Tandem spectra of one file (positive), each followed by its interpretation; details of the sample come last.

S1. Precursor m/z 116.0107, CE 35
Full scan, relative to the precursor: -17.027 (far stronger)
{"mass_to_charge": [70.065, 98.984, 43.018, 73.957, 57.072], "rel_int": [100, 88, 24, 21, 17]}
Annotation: Losses from the precursor: NH3 to 98.984. By mass alone: 43.018 C2H3O+. No confident formula. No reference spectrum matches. RT 12.5 min.

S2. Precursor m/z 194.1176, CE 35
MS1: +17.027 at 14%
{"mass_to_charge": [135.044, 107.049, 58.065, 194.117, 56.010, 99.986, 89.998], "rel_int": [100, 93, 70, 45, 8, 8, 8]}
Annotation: Losses from the precursor: C3H9N to 135.044. By mass alone: 107.049 C7H7O+, 58.065 C3H8N+. No confident formula. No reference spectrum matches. RT 12.6 min.

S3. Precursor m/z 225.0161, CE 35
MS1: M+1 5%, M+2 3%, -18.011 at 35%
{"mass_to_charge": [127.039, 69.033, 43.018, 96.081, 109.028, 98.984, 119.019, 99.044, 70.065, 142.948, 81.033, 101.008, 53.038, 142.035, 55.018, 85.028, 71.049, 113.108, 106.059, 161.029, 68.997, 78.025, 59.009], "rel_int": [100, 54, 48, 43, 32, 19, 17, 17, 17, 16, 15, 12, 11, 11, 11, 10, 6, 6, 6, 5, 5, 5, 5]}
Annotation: Losses from the precursor: H3PO4 to 127.039. By mass alone: 127.039 C6H7O3+, 99.044 C5H7O2+, 85.028 C4H5O2+, 81.033 C5H5O+, 71.049 C4H7O+, 70.065 C4H8N+, 69.033 C4H5O+, 55.018 C3H3O+, 53.038 C4H5+, 43.018 C2H3O+. No confident formula. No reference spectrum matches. RT 12.8 min.

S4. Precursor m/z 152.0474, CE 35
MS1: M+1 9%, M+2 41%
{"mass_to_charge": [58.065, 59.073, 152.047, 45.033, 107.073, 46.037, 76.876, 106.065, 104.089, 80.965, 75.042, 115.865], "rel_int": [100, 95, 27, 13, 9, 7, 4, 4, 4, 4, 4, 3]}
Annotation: By mass alone: 58.065 C3H8N+, 45.033 C2H5O+. Ranked ion formulas (unconfirmed): C5H11ClNO2+, score 0.44. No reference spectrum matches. RT 13.8 min.

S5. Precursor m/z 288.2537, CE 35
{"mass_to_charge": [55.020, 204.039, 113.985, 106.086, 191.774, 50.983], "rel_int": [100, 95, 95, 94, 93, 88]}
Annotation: Ion C16H34NO3+, likely [M+H]+ of C16H33NO3; structure open. Much of the strong signal is not assigned to this ion. RT 15.0 min.

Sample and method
Source: Homo sapiens
Acquired on: Thermo Orbitrap Fusion Lumos Tribrid
Study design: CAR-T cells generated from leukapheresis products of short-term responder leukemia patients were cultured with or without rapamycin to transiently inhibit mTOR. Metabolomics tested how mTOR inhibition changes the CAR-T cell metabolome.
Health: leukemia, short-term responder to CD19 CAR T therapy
Method: HILIC positive mode
Material: CAR-T cells
Treatment: rapamycin (mTOR inhibitor)
Sample: outcome: Short term responders
Study: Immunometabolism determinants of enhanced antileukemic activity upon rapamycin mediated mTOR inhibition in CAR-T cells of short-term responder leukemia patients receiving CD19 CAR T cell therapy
